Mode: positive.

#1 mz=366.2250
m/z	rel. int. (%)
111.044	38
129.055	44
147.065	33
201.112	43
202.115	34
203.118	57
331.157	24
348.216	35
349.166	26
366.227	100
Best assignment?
Neutral losses: H2O to 348.216. Small ions: 147.065 C6H11O4+, 129.055 C6H9O3+, 111.044 C6H7O2+. No confident formula. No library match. Elutes at 394 s.

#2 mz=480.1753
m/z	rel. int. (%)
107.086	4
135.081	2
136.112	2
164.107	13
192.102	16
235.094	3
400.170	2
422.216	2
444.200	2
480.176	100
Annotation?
Neutral losses: HCl to 444.200. Small ions: 164.107 C10H14NO+, 136.112 C9H14N+, 135.081 C9H11O+, 107.086 C8H11+. No confident formula. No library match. Elutes at 395 s.

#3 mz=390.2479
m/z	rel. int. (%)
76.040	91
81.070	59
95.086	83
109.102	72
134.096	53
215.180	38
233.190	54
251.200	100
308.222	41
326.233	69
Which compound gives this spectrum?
Neutral losses: CH2O2 + H2O to 326.233. Small ions: 134.096 C9H12N+, 109.102 C8H13+, 95.086 C7H11+, 81.070 C6H9+. No confident formula. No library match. Elutes at 398 s.

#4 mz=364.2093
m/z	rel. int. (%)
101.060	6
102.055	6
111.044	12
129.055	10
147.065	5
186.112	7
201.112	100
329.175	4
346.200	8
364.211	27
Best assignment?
Small ions: 147.065 C6H11O4+, 129.055 C6H9O3+, 111.044 C6H7O2+, 102.055 C4H8NO2+, 101.060 C5H9O2+. Formula candidates: C18H31NNaO5+, score 0.48. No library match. Elutes at 400 s.

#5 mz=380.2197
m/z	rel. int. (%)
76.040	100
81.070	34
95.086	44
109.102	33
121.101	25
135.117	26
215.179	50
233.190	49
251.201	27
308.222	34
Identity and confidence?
Small ions: 135.117 C10H15+, 121.101 C9H13+, 109.102 C8H13+, 95.086 C7H11+, 81.070 C6H9+. No confident formula. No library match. Elutes at 415 s.

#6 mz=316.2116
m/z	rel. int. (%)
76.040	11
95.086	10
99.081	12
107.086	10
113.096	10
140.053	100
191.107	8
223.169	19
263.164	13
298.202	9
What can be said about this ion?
Tentative composition C16H30NO5+. Some main peaks are unassigned, so the spectrum may be mixed. Elutes at 416 s.

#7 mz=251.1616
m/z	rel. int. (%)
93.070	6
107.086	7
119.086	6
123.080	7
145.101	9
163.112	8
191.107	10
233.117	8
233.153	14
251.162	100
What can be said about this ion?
No confident formula. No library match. Elutes at 419 s.

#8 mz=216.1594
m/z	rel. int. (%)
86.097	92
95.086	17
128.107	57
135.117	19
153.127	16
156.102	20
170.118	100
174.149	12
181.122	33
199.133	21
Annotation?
Likely Ethyl 3-(N-butylacetamido)propionate, CCCCN(CCC(=O)OCC)C(C)=O (C11H21NO3, [M+H]+). Elutes at 419 s.
Ranked candidates for C11H21NO3 [M+H]+: Ethyl 3-(N-butylacetamido)propionate, CCCCN(CCC(=O)OCC)C(C)=O 77%; something else 23%
Peak formulas, by exact mass: 86.097 C5H12N+; 95.086 C7H11+; 128.107 C7H14NO+ (piece *CN(CCCC)C(C)=O); 135.117 C10H15+ loss of CH7NO3; 153.127 C10H17O+ loss of CH5NO2; 156.102 C8H14NO2+ loss of C3H8O; 170.118 C9H16NO2+ loss of C2H6O; 174.149 C9H20NO2+ loss of C2H2O; 181.122 C11H17O2+ loss of H2O + NH3; 199.133 C11H19O3+ loss of NH3

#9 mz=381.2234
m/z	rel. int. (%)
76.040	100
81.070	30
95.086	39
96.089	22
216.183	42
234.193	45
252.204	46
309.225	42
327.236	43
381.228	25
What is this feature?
Small ions: 95.086 C7H11+, 81.070 C6H9+. No confident formula. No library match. Elutes at 426 s.

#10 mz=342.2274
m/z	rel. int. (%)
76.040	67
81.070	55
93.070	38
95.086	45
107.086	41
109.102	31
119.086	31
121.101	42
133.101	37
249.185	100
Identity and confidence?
Tentative composition C18H32NO5+. Elutes at 439 s.
Peak formulas, by exact mass: 76.040 C2H6NO2+; 81.070 C6H9+; 93.070 C7H9+; 95.086 C7H11+; 107.086 C8H11+; 109.102 C8H13+; 119.086 C9H11+; 121.101 C9H13+; 133.101 C10H13+; 249.185 C16H25O2+ loss of C2H7NO3

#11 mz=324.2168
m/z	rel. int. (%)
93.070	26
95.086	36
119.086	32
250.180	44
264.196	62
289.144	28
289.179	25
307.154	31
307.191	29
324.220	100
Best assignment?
Neutral losses: NH3 to 307.191, H2O + NH3 to 289.179, C2H4O2 to 264.196. Formula candidates: C18H30NO4+, score 0.88. Assuming C18H30NO4+: main product ions: 307.191 C18H27O4+, 289.179 C18H25O3+, 264.196 C16H26NO2+, 250.180 C15H24NO2+, 119.086 C9H11+, 95.086 C7H11+, 93.070 C7H9+. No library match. Elutes at 439 s.

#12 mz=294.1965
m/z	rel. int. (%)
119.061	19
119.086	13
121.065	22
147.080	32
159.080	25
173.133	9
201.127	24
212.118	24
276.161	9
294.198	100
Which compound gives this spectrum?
C19H24N3+; most likely C19H23N3 as [M+H]+. No structure assigned. Likely class: Benzene and substituted derivatives. Elutes at 457 s.
Ranked candidates for C19H23N3 [M+H]+: 2-cyclohexyl-1,3-diphenylguanidine, c1ccc(NC(=NC2CCCCC2)Nc2ccccc2)cc1 26%; something else 74%
Peak formulas, by exact mass: 119.061 C7H7N2+; 119.086 C9H11+; 173.133 C13H17+; 201.127 C12H15N3+•; 212.118 C13H14N3+ loss of C6H10; 294.198 precursor

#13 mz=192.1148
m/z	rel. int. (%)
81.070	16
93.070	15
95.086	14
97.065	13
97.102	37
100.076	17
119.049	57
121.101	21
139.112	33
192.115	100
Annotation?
Small ions: 139.112 C9H15O+, 121.101 C9H13+, 100.076 C5H10NO+, 97.102 C7H13+, 97.065 C6H9O+, 95.086 C7H11+, 93.070 C7H9+, 81.070 C6H9+. No confident formula. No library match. Elutes at 458 s.

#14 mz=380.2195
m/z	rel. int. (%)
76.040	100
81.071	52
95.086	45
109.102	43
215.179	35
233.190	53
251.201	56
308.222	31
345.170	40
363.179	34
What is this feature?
Small ions: 109.102 C8H13+, 95.086 C7H11+. No confident formula. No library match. Elutes at 463 s.

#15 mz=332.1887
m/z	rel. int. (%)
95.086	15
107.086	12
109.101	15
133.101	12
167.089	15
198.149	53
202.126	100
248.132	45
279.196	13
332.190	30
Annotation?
C16H30NO4S+; most likely C16H29NO4S as [M+H]+. No structure assigned. Likely class: Carboxylic acids and derivatives. Elutes at 464 s.
Peak formulas, by exact mass: 95.086 C7H11+; 107.086 C8H11+; 109.101 C8H13+; 133.101 C10H13+; 167.089 C10H15S+; 198.149 C11H20NO2+; 202.126 C10H20NOS+; 248.132 C11H22NO3S+ loss of C5H8O; 332.190 precursor

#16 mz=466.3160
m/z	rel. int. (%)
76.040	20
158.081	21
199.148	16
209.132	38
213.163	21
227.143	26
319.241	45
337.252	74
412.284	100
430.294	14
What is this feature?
Composition C26H44NO6+; not identified further. Elutes at 464 s.

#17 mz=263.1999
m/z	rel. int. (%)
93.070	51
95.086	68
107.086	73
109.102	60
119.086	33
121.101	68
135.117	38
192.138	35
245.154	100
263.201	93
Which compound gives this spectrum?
Small ions: 135.117 C10H15+, 121.101 C9H13+, 119.086 C9H11+, 109.102 C8H13+, 107.086 C8H11+, 95.086 C7H11+, 93.070 C7H9+. No confident formula. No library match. Elutes at 469 s.

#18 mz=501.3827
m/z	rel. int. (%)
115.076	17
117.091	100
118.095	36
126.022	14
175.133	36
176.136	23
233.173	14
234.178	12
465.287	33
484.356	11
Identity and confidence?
[M+NH4]+ of C24H50O9; probably PPG (8), CC(O)COC(C)COC(C)COC(C)COC(C)COC(C)COC(C)COC(C)CO or a near isomer. Likely class: Organooxygen compounds. The selected precursor is its M+1 isotope peak. Elutes at 472 s.

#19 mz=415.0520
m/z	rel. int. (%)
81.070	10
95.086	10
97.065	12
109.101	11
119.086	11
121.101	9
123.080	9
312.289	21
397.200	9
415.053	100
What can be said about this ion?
Small ions: 123.080 C8H11O+, 121.101 C9H13+, 119.086 C9H11+, 109.101 C8H13+, 97.065 C6H9O+, 95.086 C7H11+, 81.070 C6H9+. No confident formula. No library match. Elutes at 476 s.

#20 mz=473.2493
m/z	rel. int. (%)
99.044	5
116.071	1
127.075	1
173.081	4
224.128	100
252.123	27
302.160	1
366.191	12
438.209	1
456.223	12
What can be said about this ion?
Neutral losses: NH3 to 456.223. Formula candidates: C22H37N2O9+, score 0.90. Assuming C22H37N2O9+: main product ions: 456.223 C22H34NO9+, 366.191 C19H28NO6+, 252.123 C13H18NO4+, 224.128 C12H18NO3+, 99.044 C5H7O2+. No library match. Elutes at 479 s.

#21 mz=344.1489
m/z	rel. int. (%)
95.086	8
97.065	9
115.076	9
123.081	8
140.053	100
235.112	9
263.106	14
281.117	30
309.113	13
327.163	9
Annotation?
Tentative composition C19H22NO5+. This scan alone may not settle the call. Some main peaks are unassigned, so the spectrum may be mixed. Elutes at 480 s.

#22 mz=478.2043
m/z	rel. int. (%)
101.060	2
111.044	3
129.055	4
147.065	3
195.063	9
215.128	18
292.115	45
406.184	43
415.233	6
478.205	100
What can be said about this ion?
Small ions: 147.065 C6H11O4+, 129.055 C6H9O3+, 111.044 C6H7O2+, 101.060 C5H9O2+. Formula candidates: C22H33NNaO9+, score 0.28. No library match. Elutes at 481 s.

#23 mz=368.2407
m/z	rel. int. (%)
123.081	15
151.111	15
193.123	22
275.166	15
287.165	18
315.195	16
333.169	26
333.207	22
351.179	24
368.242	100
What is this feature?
C18H35NNaO5+; most likely C18H35NO5 as [M+Na]+. No structure assigned. Likely class: Carboxylic acids and derivatives. This ion alone may not settle the call. Elutes at 485 s.
Peak formulas, by exact mass: 123.081 C8H11O+; 151.111 C10H15O+; 193.123 C12H17O2+; 368.242 precursor

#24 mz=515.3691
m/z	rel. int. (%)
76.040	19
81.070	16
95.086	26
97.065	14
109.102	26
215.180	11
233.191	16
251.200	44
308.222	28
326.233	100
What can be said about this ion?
C27H51N2O7+; most likely C27H47NO7 as [M+NH4]+. No structure assigned. Likely class: Carboxylic acids and derivatives. Elutes at 490 s.
Peak formulas, by exact mass: 76.040 C2H6NO2+; 81.070 C6H9+; 95.086 C7H11+; 97.065 C6H9O+; 109.102 C8H13+; 215.180 C16H23+; 233.191 C16H25O+; 251.200 C16H27O2+; 308.222 C18H30NO3+; 326.233 C18H32NO4+

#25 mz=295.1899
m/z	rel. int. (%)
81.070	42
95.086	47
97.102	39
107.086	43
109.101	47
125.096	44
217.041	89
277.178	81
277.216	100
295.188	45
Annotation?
Composition C17H27O4+; not identified further. Elutes at 493 s.
Peak formulas, by exact mass: 81.070 C6H9+; 95.086 C7H11+; 97.102 C7H13+; 107.086 C8H11+; 109.101 C8H13+; 125.096 C8H13O+; 295.188 precursor

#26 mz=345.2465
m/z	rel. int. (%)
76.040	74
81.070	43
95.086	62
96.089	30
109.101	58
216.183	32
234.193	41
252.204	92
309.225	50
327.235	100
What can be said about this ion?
Neutral losses: 2 H2O to 309.225. Small ions: 109.101 C8H13+, 95.086 C7H11+, 81.070 C6H9+. No confident formula. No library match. Elutes at 496 s.

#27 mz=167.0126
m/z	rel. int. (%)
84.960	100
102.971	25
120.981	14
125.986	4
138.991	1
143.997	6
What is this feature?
Likely inorganic or metal-containing ion. Elutes at 508 s.

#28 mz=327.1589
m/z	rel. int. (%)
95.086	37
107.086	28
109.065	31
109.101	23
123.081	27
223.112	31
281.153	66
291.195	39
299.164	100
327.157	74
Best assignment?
Neutral losses: CO to 299.164, CH2O2 to 281.153. Small ions: 123.081 C8H11O+, 109.101 C8H13+, 109.065 C7H9O+, 107.086 C8H11+, 95.086 C7H11+. No confident formula. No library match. Elutes at 510 s.

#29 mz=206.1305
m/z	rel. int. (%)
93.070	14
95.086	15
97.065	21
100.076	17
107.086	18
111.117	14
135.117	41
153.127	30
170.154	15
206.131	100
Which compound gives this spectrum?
Tentative composition C10H21ClNO+. Elutes at 515 s.
Peak formulas, by exact mass: 93.070 C7H9+; 95.086 C7H11+; 97.065 C6H9O+; 100.076 C5H10NO+; 107.086 C8H11+ loss of C2H10ClNO; 111.117 C8H15+ loss of C2H6ClNO; 170.154 C10H20NO+ loss of HCl; 206.131 precursor

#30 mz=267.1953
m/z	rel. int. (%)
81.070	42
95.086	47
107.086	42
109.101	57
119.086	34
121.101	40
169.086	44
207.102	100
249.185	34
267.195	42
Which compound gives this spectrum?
C16H27O3+; most likely C16H26O3 as [M+H]+. No structure assigned. Elutes at 520 s.
Peak formulas, by exact mass: 81.070 C6H9+; 95.086 C7H11+; 107.086 C8H11+; 109.101 C8H13+; 119.086 C9H11+; 121.101 C9H13+; 169.086 C9H13O3+ loss of C7H14; 249.185 C16H25O2+ loss of H2O; 267.195 precursor

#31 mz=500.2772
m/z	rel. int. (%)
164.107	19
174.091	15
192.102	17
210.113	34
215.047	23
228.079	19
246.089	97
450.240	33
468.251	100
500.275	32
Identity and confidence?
Neutral losses: CH4O to 468.251. Formula candidates: C25H43NO7P+, score 0.90; C30H39NNaO4+, score 0.08. The first would be C25H42NO7P as [M+H]+. Assuming C25H43NO7P+: fragment formulas: 468.251 C24H39NO6P+, 450.240 C24H37NO5P+, 246.089 C10H17NO4P+, 228.079 C10H15NO3P+, 215.047 C9H12O4P+, 210.113 C11H16NO3+, 192.102 C11H14NO2+, 174.091 C11H12NO+, 164.107 C10H14NO+. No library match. Elutes at 531 s.

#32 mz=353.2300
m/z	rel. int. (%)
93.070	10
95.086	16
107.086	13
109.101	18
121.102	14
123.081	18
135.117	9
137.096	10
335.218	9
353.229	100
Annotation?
Small ions: 137.096 C9H13O+, 135.117 C10H15+, 123.081 C8H11O+, 121.102 C9H13+, 109.101 C8H13+, 107.086 C8H11+, 95.086 C7H11+, 93.070 C7H9+. Formula candidates: C18H34NaO5+, score 0.26. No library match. Elutes at 547 s.

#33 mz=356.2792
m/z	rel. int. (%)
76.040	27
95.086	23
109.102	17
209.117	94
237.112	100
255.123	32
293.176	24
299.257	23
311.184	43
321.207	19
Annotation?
Tentative composition C20H38NO4+. This ion alone may not settle the call. Some main peaks are unassigned, so the spectrum may be mixed. Elutes at 553 s.

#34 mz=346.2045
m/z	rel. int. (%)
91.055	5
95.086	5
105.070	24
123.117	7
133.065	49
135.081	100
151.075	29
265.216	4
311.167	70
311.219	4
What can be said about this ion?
C17H32NO4S+; most likely C17H28O4S as [M+NH4]+. No structure assigned. Elutes at 567 s.
Peak formulas, by exact mass: 91.055 C7H7+; 95.086 C7H11+; 105.070 C8H9+; 123.117 C9H15+; 133.065 C9H9O+; 135.081 C9H11O+; 151.075 C9H11O2+; 265.216 C17H29O2+ loss of H3NO2S; 311.167 C17H27O3S+ loss of H2O + NH3

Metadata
Source given for the study: environmental samples
Mass spectrometer: Q Exactive
Study design: Dissolved organic matter was collected from seawater at reef and nearshore sites around Aruba to profile its chemistry by untargeted mass spectrometry. Reef and nearshore site types are compared, with extraction and analysis blanks included.
Depth (m): 10
Extract: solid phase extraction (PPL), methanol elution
Method: C18 reverse phase, Q Exactive
Setting: nearshore
Material: seawater dissolved organic matter
Data set: DOM samples from Aruba 2019
